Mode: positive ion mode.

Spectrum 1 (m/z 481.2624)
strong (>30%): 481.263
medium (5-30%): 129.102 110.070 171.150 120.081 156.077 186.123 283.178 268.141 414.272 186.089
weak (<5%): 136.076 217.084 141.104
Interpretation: Unknown. Observed at 3.4 min.

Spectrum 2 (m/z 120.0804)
strong (>30%): 103.053 [C8H7+ (NH3 lost)] 120.079 118.063
medium (5-30%): 102.046 91.054 [C7H7+ (CH3N lost)] 117.055 52.905 93.055 104.058 71.025 71.887 104.044 106.057 101.037
Interpretation: Composition C8H10N+; not identified further. A better scan would help confirm this. Estimated probability 0.90. Observed at 0.6 min.

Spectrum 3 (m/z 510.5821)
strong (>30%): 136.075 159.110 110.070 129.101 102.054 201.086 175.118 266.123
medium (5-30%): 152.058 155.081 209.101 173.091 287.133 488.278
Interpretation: Low-mass fragments fit 102.054 C4H8NO2+. Observed at 3.2 min.

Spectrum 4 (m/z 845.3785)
strong (>30%): 156.076 [C6H10N3O2+] 845.378 [C37H53N10O13+ precursor] 343.124 269.159 356.192
medium (5-30%): 559.213 490.190 110.069 [C5H8N3+] 230.076 229.077 672.300 429.136 114.052 298.105
Interpretation: Best ion formula, uncertain: C37H53N10O13+. Estimated probability 0.69. Observed at 3.8 min.
Structure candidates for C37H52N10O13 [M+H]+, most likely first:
CC(=O)NC(C)C(=O)NC(CC(=O)O)C(=O)NC(CC(N)=O)C(=O)NC(Cc1ccccc1)C(=O)NC(CO)C(=O)NC(CC(C)C)C(=O)NC(Cc1cnc[nH]1)C(=O)O (in silico) 15%
other 85%

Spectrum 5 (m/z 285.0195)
strong (>30%): 108.044 [C6H6NO+] 156.011 [C6H6NO2S+] 198.035 199.044
medium (5-30%): 213.059 130.015 [C4H5ClN3+] 216.046 212.053 92.049 [C6H6N+] 239.076 109.048 180.080 200.047
weak (<5%): 256.079
Interpretation: Tentatively Sulfachloropyridazine, Nc1ccc(S(=O)(=O)Nc2ccc(Cl)nn2)cc1 (C10H9ClN4O2S, [M+H]+). Estimated probability 0.58. Observed at 3.7 min.
Structure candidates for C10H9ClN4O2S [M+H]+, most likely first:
Sulfachloropyridazine, Nc1ccc(S(=O)(=O)Nc2ccc(Cl)nn2)cc1 58%
Sulfaclozine, Nc1ccc(S(=O)(=O)Nc2cncc(Cl)n2)cc1 33%
sulfachlorpyrazine, Nc1ccc(S(=O)(=O)Nc2cnc(Cl)cn2)cc1 3%
other 6%

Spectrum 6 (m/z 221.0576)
strong (>30%): 185.080 [C10H9N4+ (HCl lost)] 186.088 108.066
medium (5-30%): 221.055 [C10H10ClN4+ precursor] 107.059 [C6H7N2+] 184.094 187.091 159.081 120.078 184.065 202.106 109.071 169.058 160.091
Interpretation: Ion C10H10ClN4+, likely [M+H]+ of C10H9ClN4; structure open. A better scan would help confirm this. Estimated probability 0.82. Observed at 0.6 min.

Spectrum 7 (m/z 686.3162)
strong (>30%): 398.239 686.315 [C29H48N7O10S+ precursor] 399.240 301.186 244.165 [C11H22N3O3+]
medium (5-30%): 226.152 155.083 [C12H11+] 129.101 227.160 [C9H19N6O+] 302.185 110.072 270.106 386.137 358.138
Interpretation: Ion C29H48N7O10S+, likely [M+H]+ of C29H47N7O10S; structure open. A better scan would help confirm this. Estimated probability 0.86. Observed at 2.5 min.
Structure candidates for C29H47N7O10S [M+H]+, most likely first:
CSCCC(NC(C)=O)C(=O)NC(CC(=O)O)C(=O)N1CCCC1C(=O)NCC(=O)N1CCCC1C(=O)NC(CCCCN)C(=O)O (in silico) 17%
other 83%

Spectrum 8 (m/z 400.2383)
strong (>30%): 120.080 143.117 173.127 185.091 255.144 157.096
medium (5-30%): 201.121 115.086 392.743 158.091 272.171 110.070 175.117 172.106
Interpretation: Low-mass fragments fit 115.086 C5H11N2O+. Observed at 3.9 min.

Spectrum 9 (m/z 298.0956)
strong (>30%): 136.059 [C5H6N5+] 221.058
medium (5-30%): 186.090 185.081 [C10H9N4+] 110.069 [C5H8N3+] 137.063 108.066 [C3H10NO3+] 120.079 138.067 221.084 [C10H13N4S+ (CH3NO3 lost)] 225.088 204.027 241.081 183.081
Interpretation: [M+H]+ of C11H15N5O3S; a weak lead is 5'-methylthioadenosine, CSCC1OC(n2cnc3c(N)ncnc32)C(O)C1O or something close to it. Likely class: 5'-deoxyribonucleosides. Estimated probability 0.58. Observed at 0.9 min.
Structure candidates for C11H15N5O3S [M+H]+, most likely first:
5'-methylthioadenosine, CSCC1OC(n2cnc3c(N)ncnc32)C(O)C1O 38%
other 62%

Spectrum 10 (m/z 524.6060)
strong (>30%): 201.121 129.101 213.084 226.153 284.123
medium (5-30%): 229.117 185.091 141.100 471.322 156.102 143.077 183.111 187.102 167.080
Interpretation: Unassigned. Observed at 3.6 min.

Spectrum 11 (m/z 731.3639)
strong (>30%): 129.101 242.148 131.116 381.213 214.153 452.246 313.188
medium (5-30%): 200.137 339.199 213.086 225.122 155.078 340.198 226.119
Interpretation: Unassigned. Observed at 3.8 min.

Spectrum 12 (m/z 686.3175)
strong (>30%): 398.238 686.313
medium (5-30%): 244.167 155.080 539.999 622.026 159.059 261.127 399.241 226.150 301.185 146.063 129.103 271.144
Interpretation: Unknown. Observed at 1.4 min.

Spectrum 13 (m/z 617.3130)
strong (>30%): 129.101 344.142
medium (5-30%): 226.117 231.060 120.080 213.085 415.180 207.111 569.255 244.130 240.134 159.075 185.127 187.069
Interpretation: No annotation. Observed at 3.8 min.

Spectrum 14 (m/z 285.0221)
strong (>30%): 156.012 [C6H6NO2S+] 108.044 [C6H6NO+]
medium (5-30%): 92.049 [C6H6N+] 130.016 [C4H5ClN3+] 109.048 157.015 158.007 132.013
weak (<5%): 93.054
Interpretation: [M+H]+ of C10H9ClN4O2S; probably Sulfachloropyridazine, Nc1ccc(S(=O)(=O)Nc2ccc(Cl)nn2)cc1 or a near isomer. Likely class: Benzene and substituted derivatives. Estimated probability 0.90. Observed at 3.4 min.
Structure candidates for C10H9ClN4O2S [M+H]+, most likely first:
Sulfachloropyridazine, Nc1ccc(S(=O)(=O)Nc2ccc(Cl)nn2)cc1 42%
Sulfaclozine, Nc1ccc(S(=O)(=O)Nc2cncc(Cl)n2)cc1 6%
other 52%

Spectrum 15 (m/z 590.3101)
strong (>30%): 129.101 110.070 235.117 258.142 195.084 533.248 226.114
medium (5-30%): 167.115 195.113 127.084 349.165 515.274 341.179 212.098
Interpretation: Precursor loses C2H5NO2 to 515.274. Observed at 2.8 min.

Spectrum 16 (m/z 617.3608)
strong (>30%): 617.360 [C26H49N8O9+ precursor]
medium (5-30%): 253.164 399.232 225.122 [C11H17N2O3+] 555.358 [C25H47N8O6+ (CH2O3 lost)] 540.005 358.208 382.207 498.300 [C22H40N7O6+] 516.311 [C22H42N7O7+] 400.234 470.305
weak (<5%): 477.983 393.967
Interpretation: Best ion formula, uncertain: C26H49N8O9+. Estimated probability 0.68. Observed at 3.2 min.

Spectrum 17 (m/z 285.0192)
strong (>30%): 108.043 [C6H6NO+] 156.010 [C6H6NO2S+ from *S(=O)(=O)c1ccc(N)cc1]
medium (5-30%): 92.048 [C6H6N+ from *c1ccc(N)cc1] 130.015 [C4H5ClN3+ from *Nc1ccc(Cl)nn1] 109.047 157.013
weak (<5%): 132.012 [C4H6NO2S+]
Interpretation: Likely Sulfachloropyridazine, Nc1ccc(S(=O)(=O)Nc2ccc(Cl)nn2)cc1 (C10H9ClN4O2S, [M+H]+). Estimated probability 0.78. Observed at 3.5 min.
Structure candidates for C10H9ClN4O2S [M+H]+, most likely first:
Sulfachloropyridazine, Nc1ccc(S(=O)(=O)Nc2ccc(Cl)nn2)cc1 78%
Sulfaclozine, Nc1ccc(S(=O)(=O)Nc2cncc(Cl)n2)cc1 4%
other 18%

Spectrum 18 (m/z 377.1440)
strong (>30%): 243.084 377.144 [C17H21N4O6+ precursor]
medium (5-30%): 129.101 110.071 [C5H8N3+] 172.084 120.081 354.219 112.082 91.052 [C7H7+] 119.049 [C8H7O+] 136.077 244.090 157.095 [C7H13N2O2+] 288.127
Interpretation: Tentatively Riboflavin, Cc1cc2nc3c(=O)[nH]c(=O)nc-3n(CC(O)C(O)C(O)CO)c2cc1C (C17H20N4O6, [M+H]+). Likely class: Pteridines and derivatives. Estimated probability 0.58. Observed at 2.8 min.
Structure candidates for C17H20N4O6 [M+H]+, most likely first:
Riboflavin, Cc1cc2nc3c(=O)[nH]c(=O)nc-3n(CC(O)C(O)C(O)CO)c2cc1C 58%
Cc1ccc2c(nc3c(=O)[nH]c(=O)nc-3n2CC(O)C(O)C(O)CO)c1C 10%
other 32%

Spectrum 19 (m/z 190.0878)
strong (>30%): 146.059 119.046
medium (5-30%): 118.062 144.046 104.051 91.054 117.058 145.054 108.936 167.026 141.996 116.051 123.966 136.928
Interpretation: Precursor loses C2H6O to 144.046. Low-mass fragments fit 91.054 C7H7+. Observed at 1.7 min.

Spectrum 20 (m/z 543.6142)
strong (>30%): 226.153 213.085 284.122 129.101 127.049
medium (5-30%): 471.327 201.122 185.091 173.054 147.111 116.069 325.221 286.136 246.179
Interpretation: Low-mass fragments fit 116.069 C5H10NO2+. Observed at 3.5 min.

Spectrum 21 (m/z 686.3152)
strong (>30%): 398.238
medium (5-30%): 686.319 [C29H48N7O10S+ precursor] 399.239 301.185 [C13H25N4O4+] 244.162 [C11H22N3O3+] 155.080 [C7H11N2O2+] 159.066 [C8H7N4+] 226.152 622.028 213.091 270.135 496.268 302.187 378.003 [C8H8N7O9S+]
Interpretation: Ion C29H48N7O10S+, likely [M+H]+ of C29H47N7O10S; structure open. A better scan would help confirm this. Estimated probability 0.83. Observed at 1.9 min.
Structure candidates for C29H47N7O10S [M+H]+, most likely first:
CSCCC(NC(C)=O)C(=O)NC(CC(=O)O)C(=O)N1CCCC1C(=O)NCC(=O)N1CCCC1C(=O)NC(CCCCN)C(=O)O (in silico) 17%
other 83%

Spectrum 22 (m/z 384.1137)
strong (>30%): 252.071 [C9H10N5O4+ from *n1cnc2c(NC(CC(=O)O)C(=O)O)ncnc21]
medium (5-30%): 162.076 192.049 136.062 188.059 384.116 [C14H18N5O8+ precursor] 253.071 234.059 213.093 182.079 [C9H12NO3+] 189.057 183.119 187.107 [C8H15N2O3+] 163.079
Interpretation: Likely S-N6-succinyladenosine, O=C(O)CC(Nc1ncnc2c1ncn2C1OC(CO)C(O)C1O)C(=O)O (C14H17N5O8, [M+H]+). Estimated probability 0.82. Observed at 0.6 min.
Structure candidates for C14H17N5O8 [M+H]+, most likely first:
S-N6-succinyladenosine, O=C(O)CC(Nc1ncnc2c1ncn2C1OC(CO)C(O)C1O)C(=O)O 82%
other 18%

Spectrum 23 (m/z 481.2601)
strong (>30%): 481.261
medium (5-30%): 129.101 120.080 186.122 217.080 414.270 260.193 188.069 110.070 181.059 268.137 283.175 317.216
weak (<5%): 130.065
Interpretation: Low-mass fragments fit 130.065 C9H8N+. Commonly read as 130.065 (indole methylene), though other structures fit. Observed at 3.5 min.

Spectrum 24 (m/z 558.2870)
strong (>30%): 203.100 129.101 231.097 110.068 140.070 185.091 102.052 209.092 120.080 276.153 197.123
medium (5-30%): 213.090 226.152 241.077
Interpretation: Unassigned. Observed at 3.0 min.

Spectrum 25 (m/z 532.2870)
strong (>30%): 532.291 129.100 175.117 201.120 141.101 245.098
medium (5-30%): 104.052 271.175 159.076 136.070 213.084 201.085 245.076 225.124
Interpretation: No confident match or formula. Observed at 3.3 min.

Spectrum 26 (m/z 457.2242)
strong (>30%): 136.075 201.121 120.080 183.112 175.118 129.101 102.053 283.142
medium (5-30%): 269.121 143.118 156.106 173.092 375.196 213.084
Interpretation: Low-mass fragments fit 102.053 C4H8NO2+. Observed at 3.3 min.

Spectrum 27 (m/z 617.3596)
strong (>30%): 617.359 [C26H49N8O9+ precursor]
medium (5-30%): 253.164 540.006 399.232 477.984 555.359 [C25H47N8O6+ (CH2O3 lost)] 225.121 498.304 [C22H40N7O6+] 516.314 [C22H42N7O7+] 211.152 517.303 599.349 [C26H47N8O8+ (H2O lost)] 110.069 [C5H8N3+] 470.306
Interpretation: Best ion formula, uncertain: C26H49N8O9+. Estimated probability 0.68. Observed at 3.1 min.

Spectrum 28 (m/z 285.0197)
strong (>30%): 108.044 [C6H6NO+] 156.010 [C6H6NO2S+ from *S(=O)(=O)c1ccc(N)cc1]
medium (5-30%): 92.048 [C6H6N+ from *c1ccc(N)cc1] 130.015 [C4H5ClN3+ from *Nc1ccc(Cl)nn1] 109.047 157.013 132.013
weak (<5%): 158.006
Interpretation: Likely Sulfachloropyridazine, Nc1ccc(S(=O)(=O)Nc2ccc(Cl)nn2)cc1 (C10H9ClN4O2S, [M+H]+). Likely class: Benzene and substituted derivatives. Estimated probability 0.78. Observed at 3.6 min.
Structure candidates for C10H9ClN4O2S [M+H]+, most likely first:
Sulfachloropyridazine, Nc1ccc(S(=O)(=O)Nc2ccc(Cl)nn2)cc1 78%
Sulfaclozine, Nc1ccc(S(=O)(=O)Nc2cncc(Cl)n2)cc1 4%
other 18%

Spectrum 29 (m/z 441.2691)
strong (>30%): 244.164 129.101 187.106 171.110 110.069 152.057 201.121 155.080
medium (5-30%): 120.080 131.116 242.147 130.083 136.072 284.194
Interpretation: No confident match or formula. Observed at 3.9 min.

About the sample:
Organism: Homo sapiens
Acquired on: maXis
Material: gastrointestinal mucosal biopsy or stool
Method: aqueous extract, maXis
Data set: Human dataset
